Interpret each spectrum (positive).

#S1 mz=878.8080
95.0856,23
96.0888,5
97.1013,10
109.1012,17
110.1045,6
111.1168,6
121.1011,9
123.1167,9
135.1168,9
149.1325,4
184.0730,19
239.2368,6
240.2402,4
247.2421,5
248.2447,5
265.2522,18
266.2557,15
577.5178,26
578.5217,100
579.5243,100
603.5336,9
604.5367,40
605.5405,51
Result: Best ion formula, uncertain: C55H106NO6+. The selected precursor is its M+2 isotope peak. Elutes at 70.6 min.

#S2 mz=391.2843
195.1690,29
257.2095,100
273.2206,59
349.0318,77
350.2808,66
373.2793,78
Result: Best ion formula, uncertain: C24H39O4+. Elutes at 70.6 min.

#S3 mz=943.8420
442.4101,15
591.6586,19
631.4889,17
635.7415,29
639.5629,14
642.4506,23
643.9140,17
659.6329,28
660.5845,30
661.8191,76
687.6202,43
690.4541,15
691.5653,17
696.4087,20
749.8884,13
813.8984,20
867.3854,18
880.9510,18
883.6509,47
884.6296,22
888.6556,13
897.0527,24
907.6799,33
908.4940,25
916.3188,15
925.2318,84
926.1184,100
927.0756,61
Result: Best ion formula, uncertain: C59H111N2O6+. Another ion of the same compound would help confirm this. Elutes at 70.7 min.

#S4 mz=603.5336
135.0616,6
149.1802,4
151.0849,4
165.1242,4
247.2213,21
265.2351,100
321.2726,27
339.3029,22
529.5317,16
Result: Ion formula C39H71O4+; adduct and structure open. A better scan would help confirm this. Elutes at 70.7 min.

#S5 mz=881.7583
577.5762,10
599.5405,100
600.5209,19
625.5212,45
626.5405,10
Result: Best ion formula, uncertain: C57H101O6+. Elutes at 70.8 min.
Peak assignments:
  625.5212 = C41H69O4+
  599.5405 = C40H71O3+

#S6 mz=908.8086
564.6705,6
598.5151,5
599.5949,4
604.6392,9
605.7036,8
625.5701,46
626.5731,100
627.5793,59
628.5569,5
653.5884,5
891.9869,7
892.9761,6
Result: Best ion formula, uncertain: C59H106NO5+. A better scan would help confirm this. Elutes at 70.8 min.
Peak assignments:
  653.5884 = C44H77O3+
  626.5731 = C38H76NO5+
  604.6392 = C41H82NO+
  599.5949 = C38H79O4+

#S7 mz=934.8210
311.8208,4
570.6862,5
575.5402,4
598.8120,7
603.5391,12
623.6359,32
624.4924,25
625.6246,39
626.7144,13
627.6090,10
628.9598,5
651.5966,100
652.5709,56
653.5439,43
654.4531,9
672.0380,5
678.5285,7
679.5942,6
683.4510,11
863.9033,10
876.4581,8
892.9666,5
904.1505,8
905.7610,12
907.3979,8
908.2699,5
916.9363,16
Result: Best ion formula, uncertain: C61H108NO5+. A better scan would help confirm this. Elutes at 70.9 min.

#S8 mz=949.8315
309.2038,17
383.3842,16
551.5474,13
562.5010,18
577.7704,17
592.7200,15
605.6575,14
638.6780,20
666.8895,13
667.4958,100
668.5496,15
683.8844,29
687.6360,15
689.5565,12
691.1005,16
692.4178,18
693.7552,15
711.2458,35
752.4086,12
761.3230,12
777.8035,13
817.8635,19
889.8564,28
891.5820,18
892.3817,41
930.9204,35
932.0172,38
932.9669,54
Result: Best ion formula, uncertain: C61H109N2O5+. Another ion of the same compound would help confirm this. Elutes at 70.9 min.

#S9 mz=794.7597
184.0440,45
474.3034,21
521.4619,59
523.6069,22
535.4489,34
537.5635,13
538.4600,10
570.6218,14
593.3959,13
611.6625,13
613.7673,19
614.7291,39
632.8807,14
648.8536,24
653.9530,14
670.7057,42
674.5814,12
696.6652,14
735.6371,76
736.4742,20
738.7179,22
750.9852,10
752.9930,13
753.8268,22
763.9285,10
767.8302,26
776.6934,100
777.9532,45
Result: Best ion formula, uncertain: C50H100NO5+. Some main peaks are unassigned, so the spectrum may be mixed. Elutes at 70.9 min.

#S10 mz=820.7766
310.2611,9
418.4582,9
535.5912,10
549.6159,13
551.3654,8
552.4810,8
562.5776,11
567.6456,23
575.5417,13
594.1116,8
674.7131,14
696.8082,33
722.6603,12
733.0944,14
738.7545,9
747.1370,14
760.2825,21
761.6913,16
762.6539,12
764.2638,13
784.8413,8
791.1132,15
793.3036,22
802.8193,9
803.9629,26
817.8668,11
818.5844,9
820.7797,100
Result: Best ion formula, uncertain: C52H102NO5+. A better scan would help confirm this. Elutes at 71.0 min.

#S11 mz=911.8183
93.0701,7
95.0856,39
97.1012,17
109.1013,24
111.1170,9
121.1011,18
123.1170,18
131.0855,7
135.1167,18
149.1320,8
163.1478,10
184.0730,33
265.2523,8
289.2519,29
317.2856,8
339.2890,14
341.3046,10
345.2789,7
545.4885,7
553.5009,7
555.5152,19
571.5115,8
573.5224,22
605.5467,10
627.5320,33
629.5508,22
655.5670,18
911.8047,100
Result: Fragments with one fitting formula: 163.1478 C12H19+, 149.1320 C11H17+, 135.1167 C10H15+, 131.0855 C10H11+, 123.1170 C9H15+, 121.1011 C9H13+, 111.1170 C8H15+, 109.1013 C8H13+, 97.1012 C7H13+, 95.0856 C7H11+, 93.0701 C7H9+. No confident formula. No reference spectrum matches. Elutes at 71.0 min.

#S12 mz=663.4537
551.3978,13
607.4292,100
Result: [M+H]+ of C42H63O4P, probably Tris(2,4-di-tert-butylphenyl)phosphate, CC(C)(C)c1ccc(OP(=O)(Oc2ccc(C(C)(C)C)cc2C(C)(C)C)Oc2ccc(C(C)(C)C)cc2C(C)(C)C)c(C(C)(C)C)c1. A better scan would help confirm this. Elutes at 71.0 min.
Possible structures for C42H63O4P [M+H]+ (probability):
  Tris(2,4-di-tert-butylphenyl)phosphate, CC(C)(C)c1ccc(OP(=O)(Oc2ccc(C(C)(C)C)cc2C(C)(C)C)Oc2ccc(C(C)(C)C)cc2C(C)(C)C)c(C(C)(C)C)c1 0.74
  tris(3,5-ditert-butylphenyl) phosphate, CC(C)(C)c1cc(OP(=O)(Oc2cc(C(C)(C)C)cc(C(C)(C)C)c2)Oc2cc(C(C)(C)C)cc(C(C)(C)C)c2)cc(C(C)(C)C)c1 0.04
  not listed 0.22
Peak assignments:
  607.4292 = C39H60O3P+

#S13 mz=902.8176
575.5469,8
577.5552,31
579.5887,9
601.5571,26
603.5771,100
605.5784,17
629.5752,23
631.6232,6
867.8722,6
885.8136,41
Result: Ion formula C57H108NO6+; adduct and structure open. Elutes at 71.0 min.
Peak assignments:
  885.8136 = C57H107NO5+•
  629.5752 = C41H75NO3+•
  601.5571 = C40H73O3+
  579.5887 = C42H75+
  577.5552 = C38H73O3+

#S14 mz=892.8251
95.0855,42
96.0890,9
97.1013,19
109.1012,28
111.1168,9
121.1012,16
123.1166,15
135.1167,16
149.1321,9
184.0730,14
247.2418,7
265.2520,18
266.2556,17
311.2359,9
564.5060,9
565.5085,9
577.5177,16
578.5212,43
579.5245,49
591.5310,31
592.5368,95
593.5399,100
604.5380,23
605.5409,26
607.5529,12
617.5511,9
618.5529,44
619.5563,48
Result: Best ion formula, uncertain: C56H108NO6+. The selected precursor is its M+2 isotope peak. Elutes at 71.0 min.

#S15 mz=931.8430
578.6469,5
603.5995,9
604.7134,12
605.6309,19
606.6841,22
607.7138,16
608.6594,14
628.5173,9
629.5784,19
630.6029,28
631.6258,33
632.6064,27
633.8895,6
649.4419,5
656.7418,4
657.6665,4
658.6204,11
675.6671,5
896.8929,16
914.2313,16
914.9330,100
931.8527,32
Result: Best ion formula, uncertain: C58H111N2O6+. Another ion of the same compound would help confirm this. Elutes at 71.1 min.

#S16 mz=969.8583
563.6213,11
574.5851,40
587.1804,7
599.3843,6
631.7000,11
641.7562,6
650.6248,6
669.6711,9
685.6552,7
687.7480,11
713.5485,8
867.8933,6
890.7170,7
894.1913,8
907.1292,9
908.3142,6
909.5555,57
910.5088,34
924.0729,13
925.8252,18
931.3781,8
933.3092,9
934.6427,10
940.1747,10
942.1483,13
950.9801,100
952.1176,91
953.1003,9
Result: Ion formula C61H113N2O6+; adduct and structure open. Another ion of the same compound would help confirm this. Elutes at 71.1 min.

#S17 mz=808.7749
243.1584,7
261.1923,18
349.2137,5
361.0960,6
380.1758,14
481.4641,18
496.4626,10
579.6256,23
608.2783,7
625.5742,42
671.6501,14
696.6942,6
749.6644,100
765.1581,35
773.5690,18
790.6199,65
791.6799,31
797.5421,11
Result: Best ion formula, uncertain: C51H102NO5+. Elutes at 71.1 min.

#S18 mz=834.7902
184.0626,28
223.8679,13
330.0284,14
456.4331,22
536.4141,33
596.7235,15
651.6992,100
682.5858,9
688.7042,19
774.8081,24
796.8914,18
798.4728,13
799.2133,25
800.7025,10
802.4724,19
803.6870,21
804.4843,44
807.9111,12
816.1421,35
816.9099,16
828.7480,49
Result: Best ion formula, uncertain: C53H104NO5+. Elutes at 71.1 min.

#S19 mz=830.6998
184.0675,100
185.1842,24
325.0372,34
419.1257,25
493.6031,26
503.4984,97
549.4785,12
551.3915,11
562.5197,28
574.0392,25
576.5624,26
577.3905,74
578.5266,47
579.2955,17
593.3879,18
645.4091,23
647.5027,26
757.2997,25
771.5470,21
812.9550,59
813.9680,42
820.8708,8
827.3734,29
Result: Best ion formula, uncertain: C48H97NO7P+. Elutes at 71.1 min.

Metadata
Organism or sample type: Homo sapiens
Acquired on: LTQ Orbitrap Velos
Time: 0 h
Extract: MPLEx chloroform/methanol, organic phase (lipids)
Method: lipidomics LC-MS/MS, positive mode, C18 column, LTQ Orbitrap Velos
Strain: Calu-3
Treatment: pandemic H1N1 influenza virus (Cal04)
Material: cultured lung cells, lipid extract
Study: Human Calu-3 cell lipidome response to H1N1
